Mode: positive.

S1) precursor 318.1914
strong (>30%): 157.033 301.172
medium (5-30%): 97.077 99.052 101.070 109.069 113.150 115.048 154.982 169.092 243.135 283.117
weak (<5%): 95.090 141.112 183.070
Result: The ion is C15H28NO6+. This scan alone may not settle the call. Some main peaks are unassigned, so the spectrum may be mixed. Retention 200 s.

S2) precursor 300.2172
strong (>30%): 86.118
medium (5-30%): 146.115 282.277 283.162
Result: Best ion formula, uncertain: C16H30NO4+. This scan alone may not settle the call. Retention 200 s.

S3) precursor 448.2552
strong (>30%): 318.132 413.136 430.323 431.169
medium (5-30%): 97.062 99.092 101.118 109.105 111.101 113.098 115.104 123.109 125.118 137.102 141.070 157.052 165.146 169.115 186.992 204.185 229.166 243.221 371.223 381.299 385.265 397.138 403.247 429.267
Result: Small ions: 141.070 C11H9+, 99.092 C5H11N2+. Formula: undetermined. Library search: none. Retention 205 s.

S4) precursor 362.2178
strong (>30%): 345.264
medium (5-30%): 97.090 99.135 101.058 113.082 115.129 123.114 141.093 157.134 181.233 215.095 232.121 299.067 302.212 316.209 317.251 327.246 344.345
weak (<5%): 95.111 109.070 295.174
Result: The ion is C17H32NO7+. This scan alone may not settle the call. Some main peaks are unassigned, so the spectrum may be mixed. Retention 210 s.

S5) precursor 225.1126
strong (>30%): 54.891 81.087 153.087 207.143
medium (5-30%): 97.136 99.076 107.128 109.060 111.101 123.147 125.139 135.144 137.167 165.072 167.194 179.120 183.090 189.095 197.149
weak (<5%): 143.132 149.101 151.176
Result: The ion is C12H17O4+. This scan alone may not settle the call. Some main peaks are unassigned, so the spectrum may be mixed. Retention 211 s.

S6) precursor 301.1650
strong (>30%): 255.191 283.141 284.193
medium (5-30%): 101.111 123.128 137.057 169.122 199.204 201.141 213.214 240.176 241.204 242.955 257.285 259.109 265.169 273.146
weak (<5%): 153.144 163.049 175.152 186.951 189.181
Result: Best ion formula, uncertain: C15H25O6+. This ion alone may not settle the call. Some main peaks are unassigned, so the spectrum may be mixed. Retention 212 s.

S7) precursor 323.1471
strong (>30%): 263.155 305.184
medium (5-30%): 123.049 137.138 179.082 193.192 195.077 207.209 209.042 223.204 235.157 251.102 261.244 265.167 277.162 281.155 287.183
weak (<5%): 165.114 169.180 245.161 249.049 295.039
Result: Best ion formula, uncertain: C15H24NaO6+. This ion alone may not settle the call. Retention 213 s.

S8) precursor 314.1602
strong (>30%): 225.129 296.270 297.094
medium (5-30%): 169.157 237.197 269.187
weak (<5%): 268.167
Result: The ion is C15H24NO6+. This scan alone may not settle the call. Some main peaks are unassigned, so the spectrum may be mixed. Retention 215 s.

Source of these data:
Instrument: LTQ Velos ETD
Run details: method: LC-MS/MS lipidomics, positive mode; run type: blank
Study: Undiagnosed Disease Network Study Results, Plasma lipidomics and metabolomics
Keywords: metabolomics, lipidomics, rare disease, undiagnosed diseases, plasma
